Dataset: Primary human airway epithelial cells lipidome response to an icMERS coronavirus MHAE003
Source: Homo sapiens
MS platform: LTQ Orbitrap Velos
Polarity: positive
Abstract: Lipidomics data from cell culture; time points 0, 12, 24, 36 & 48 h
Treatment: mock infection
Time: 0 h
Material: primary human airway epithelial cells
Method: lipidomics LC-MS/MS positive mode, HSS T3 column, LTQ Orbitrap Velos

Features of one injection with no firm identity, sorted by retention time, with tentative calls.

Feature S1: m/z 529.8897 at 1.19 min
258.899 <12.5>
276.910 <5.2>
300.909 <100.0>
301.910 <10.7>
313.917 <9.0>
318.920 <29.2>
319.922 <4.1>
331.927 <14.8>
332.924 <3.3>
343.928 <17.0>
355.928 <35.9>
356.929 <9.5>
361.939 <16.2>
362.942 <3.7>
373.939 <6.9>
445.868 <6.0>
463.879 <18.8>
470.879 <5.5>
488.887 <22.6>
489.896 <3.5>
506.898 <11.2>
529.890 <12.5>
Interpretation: Likely inorganic or metal-containing ion.

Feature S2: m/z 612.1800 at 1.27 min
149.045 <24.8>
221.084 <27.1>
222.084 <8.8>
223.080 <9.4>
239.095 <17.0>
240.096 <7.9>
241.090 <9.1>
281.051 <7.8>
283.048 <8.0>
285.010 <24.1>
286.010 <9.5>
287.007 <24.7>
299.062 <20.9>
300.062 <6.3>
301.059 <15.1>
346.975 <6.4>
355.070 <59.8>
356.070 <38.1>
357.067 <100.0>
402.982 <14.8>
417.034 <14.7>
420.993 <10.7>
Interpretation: Likely siloxane background ion. A better scan would help confirm this.

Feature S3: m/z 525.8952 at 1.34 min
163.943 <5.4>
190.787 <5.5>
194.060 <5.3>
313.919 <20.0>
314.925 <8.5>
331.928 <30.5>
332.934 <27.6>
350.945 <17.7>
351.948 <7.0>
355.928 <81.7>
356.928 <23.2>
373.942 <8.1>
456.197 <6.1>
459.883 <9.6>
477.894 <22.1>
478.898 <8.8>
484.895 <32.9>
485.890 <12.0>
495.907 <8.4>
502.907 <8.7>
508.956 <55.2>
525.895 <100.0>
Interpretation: Likely inorganic or metal-containing ion.

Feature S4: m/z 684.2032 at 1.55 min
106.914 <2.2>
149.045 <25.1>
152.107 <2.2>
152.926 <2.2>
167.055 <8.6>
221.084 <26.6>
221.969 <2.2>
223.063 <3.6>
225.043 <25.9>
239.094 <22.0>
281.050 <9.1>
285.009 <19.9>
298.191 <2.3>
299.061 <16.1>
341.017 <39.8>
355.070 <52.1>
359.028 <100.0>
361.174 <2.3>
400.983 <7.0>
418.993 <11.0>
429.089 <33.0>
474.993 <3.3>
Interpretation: Likely siloxane background ion.

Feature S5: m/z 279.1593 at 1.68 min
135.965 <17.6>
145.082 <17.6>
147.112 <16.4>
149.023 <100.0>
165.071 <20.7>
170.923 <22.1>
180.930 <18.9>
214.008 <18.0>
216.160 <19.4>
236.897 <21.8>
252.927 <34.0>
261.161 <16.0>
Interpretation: Best ion formula, uncertain: C16H23O4+.

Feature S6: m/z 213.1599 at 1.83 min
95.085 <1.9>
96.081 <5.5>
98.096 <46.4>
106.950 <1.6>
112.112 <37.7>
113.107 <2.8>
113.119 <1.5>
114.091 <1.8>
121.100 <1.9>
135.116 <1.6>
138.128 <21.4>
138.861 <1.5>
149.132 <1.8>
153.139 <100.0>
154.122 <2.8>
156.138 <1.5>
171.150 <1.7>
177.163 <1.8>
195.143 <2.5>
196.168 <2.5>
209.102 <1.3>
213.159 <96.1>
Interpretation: Ion C11H21N2O2+, likely [M+H]+ of C11H20N2O2; structure open.
Annotated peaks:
  213.159 = C11H21N2O2+ precursor
  153.139 = C9H17N2+ (loss of C2H4O2)
  138.128 = C9H16N+ (loss of C2H5NO2)
  112.112 = C7H14N+
  98.096 = C6H12N+
  96.081 = C6H10N+

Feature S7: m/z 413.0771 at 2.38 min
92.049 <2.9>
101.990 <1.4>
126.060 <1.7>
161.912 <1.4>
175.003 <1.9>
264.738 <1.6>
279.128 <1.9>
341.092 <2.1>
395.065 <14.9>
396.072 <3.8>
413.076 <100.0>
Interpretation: Neutral losses: H2O to 395.065. Small ions: 92.049 C6H6N+.

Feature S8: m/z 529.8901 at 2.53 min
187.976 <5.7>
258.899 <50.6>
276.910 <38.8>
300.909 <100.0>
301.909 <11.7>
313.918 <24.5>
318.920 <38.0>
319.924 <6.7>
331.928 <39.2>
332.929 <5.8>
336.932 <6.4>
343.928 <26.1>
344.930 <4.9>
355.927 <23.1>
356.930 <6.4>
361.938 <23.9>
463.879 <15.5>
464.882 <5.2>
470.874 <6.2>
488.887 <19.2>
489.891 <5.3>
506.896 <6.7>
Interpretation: Likely inorganic or metal-containing ion.

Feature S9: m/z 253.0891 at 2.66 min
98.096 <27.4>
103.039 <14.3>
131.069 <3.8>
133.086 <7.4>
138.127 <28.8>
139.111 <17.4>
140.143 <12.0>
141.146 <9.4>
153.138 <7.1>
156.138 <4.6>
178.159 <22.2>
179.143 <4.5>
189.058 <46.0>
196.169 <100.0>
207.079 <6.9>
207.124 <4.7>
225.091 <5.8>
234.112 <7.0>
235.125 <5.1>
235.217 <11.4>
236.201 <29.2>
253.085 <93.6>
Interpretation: Small ions: 103.039 C4H7O3+.

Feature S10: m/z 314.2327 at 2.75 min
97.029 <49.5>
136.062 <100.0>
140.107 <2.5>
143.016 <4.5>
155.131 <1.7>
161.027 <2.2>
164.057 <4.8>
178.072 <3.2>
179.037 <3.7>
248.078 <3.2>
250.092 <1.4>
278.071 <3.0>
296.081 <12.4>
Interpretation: Best ion formula, uncertain: C17H32NO4+. A better scan would help confirm this.

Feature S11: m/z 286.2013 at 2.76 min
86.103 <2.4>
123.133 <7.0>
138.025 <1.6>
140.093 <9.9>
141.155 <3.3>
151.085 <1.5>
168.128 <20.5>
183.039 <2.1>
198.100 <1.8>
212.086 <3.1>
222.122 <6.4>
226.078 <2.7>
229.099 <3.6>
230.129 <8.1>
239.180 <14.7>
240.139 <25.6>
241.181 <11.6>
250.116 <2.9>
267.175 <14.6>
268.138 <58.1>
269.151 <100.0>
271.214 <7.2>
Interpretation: Ion formula C15H28NO4+; adduct and structure open. A better scan would help confirm this. Some main peaks are unassigned, so the spectrum may be mixed.

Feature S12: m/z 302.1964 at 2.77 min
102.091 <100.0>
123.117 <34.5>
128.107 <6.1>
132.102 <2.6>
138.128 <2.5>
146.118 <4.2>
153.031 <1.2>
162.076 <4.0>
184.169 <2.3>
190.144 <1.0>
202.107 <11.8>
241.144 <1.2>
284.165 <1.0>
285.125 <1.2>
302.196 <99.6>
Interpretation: [M+H]+ of C15H27NO5; a weak lead is CC1(C)CC(OC(=O)CCC(=O)O)CC(C)(C)N1CCO or something close to it.
Annotated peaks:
  302.196 = C15H28NO5+ precursor
  202.107 = C9H16NO4+
  162.076 = C6H12NO4+
  146.118 = C7H16NO2+
  128.107 = C7H14NO+
  123.117 = C9H15+
  102.091 = C5H12NO+
Ranked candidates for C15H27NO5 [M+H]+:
  CC1(C)CC(O)CC(C)(C)N1CCOC(=O)CCC(=O)O: 30%
  CC1(C)CC(OC(=O)CCC(=O)O)CC(C)(C)N1CCO: 30%
  other: 40%

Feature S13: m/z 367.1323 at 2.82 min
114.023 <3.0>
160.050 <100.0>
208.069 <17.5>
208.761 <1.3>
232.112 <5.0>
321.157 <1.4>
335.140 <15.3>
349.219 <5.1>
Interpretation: Ion formula C17H23N2O5S+; adduct and structure open. A better scan would help confirm this.

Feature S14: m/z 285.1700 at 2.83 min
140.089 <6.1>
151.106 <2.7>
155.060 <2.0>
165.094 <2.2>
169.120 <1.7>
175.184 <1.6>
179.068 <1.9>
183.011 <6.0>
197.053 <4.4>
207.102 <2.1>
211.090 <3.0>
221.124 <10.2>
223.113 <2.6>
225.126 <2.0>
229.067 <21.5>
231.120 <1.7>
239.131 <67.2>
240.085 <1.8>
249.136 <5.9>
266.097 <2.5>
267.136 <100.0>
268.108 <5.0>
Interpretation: Ion formula C15H25O5+; adduct and structure open. A better scan would help confirm this. Some main peaks are unassigned, so the spectrum may be mixed.

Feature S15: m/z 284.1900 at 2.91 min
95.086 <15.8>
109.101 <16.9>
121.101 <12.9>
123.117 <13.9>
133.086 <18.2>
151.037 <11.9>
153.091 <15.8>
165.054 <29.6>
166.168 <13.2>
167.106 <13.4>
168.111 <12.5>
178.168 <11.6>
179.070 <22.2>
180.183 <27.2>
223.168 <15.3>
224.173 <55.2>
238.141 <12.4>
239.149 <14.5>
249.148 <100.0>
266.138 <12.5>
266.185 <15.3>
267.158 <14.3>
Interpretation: Small ions: 123.117 C9H15+, 121.101 C9H13+, 109.101 C8H13+, 95.086 C7H11+.
